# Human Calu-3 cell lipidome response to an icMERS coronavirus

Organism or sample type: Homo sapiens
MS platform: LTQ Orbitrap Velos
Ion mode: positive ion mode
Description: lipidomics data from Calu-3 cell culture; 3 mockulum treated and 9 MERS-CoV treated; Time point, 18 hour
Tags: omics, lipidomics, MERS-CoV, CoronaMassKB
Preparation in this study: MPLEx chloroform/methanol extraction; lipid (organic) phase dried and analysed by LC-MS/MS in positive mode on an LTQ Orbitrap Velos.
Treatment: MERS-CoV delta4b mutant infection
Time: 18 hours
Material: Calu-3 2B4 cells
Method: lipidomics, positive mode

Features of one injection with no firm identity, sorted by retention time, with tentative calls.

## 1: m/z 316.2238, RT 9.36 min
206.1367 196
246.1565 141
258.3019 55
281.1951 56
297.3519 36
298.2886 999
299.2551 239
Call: Ion formula C18H31NNaO2+; adduct and structure open. Another ion of the same compound would help confirm this. Much of the strong signal is not assigned to this ion.

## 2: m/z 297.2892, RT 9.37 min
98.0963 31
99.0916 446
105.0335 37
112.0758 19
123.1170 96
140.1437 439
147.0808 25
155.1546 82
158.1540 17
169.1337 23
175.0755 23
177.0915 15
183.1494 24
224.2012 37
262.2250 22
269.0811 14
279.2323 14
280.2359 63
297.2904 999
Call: Ion C18H37N2O+, likely [M+H]+ of C18H36N2O; structure open. (p = 0.85).
Possible structures for C18H36N2O [M+H]+ (probability): N-(2,2,6,6-tetramethylpiperidin-4-yl)nonanamide, CCCCCCCCC(=O)NC1CC(C)(C)NC(C)(C)C1, p=0.16; CC1(C)CC(OC2CC(C)(C)NC(C)(C)C2)CC(C)(C)N1, p=0.14; CC1(C)CCCC(C)(C)N1N1C(C)(C)CC(O)CC1(C)C, p=0.10; not listed, p=0.60

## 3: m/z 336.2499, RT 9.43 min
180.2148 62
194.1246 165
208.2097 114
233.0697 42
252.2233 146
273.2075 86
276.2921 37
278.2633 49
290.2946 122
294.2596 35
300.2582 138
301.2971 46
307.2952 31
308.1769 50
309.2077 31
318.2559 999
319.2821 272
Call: Best ion formula, uncertain: C18H35NNaO3+. Another ion of the same compound would help confirm this. Much of the strong signal is not assigned to this ion.

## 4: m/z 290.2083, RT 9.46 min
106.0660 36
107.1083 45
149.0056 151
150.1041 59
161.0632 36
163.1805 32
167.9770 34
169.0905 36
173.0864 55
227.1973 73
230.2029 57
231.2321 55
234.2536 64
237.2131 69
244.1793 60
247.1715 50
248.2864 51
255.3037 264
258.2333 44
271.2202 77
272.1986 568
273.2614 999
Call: Precursor loses H2O to 272.1986. Ion formula C16H29NNaO2+; adduct and structure open. Another ion of the same compound would help confirm this. Much of the strong signal is not assigned to this ion.

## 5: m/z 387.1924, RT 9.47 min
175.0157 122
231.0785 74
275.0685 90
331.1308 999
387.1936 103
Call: Precursor loses C4H8 to 331.1308. Formula candidates: C19H32O6P+ (score 0.39, explains 100%).

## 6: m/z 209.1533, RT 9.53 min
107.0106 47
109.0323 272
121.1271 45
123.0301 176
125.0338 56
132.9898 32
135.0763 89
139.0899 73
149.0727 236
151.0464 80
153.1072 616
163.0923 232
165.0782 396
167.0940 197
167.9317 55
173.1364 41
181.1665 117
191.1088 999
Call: Ion formula C13H21O2+; adduct and structure open. This scan alone may not settle the call. Much of the strong signal is not assigned to this ion.

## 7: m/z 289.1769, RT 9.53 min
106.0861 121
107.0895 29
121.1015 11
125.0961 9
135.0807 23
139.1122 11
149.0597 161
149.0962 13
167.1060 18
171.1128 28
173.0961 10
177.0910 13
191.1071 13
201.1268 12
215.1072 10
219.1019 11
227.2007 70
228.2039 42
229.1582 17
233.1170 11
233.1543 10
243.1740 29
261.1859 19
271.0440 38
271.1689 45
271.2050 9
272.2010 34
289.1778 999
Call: Best ion formula, uncertain: C16H26NaO3+. Another ion of the same compound would help confirm this.

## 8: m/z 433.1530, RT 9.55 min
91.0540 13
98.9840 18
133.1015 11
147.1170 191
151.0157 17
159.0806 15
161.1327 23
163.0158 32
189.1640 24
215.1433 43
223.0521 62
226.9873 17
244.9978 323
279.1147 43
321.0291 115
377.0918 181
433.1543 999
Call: Precursor loses C4H8 to 377.0918. Low-mass fragments fit 161.1327 C12H17+, 147.1170 C11H15+. Formula candidates: C19H31O7P2+ (score 0.22, explains 100%).
